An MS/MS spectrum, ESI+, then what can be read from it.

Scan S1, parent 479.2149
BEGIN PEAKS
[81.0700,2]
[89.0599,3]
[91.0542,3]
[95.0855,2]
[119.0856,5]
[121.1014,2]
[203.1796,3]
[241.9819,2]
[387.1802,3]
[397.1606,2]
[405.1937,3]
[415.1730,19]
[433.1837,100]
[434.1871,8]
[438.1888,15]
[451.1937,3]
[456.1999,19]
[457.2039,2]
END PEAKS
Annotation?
Formula: undetermined. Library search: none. Elutes at 5.7 min.

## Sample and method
Sample origin: Homo sapiens
Acquired on: Q Exactive
Study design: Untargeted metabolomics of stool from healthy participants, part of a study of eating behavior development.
Clinical group: healthy
Extract: ethanol-water (9:1)
Material: stool
Method: C18 RP-UHPLC, Q Exactive, positive mode
Data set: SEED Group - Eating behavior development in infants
Keywords: Metabolomics
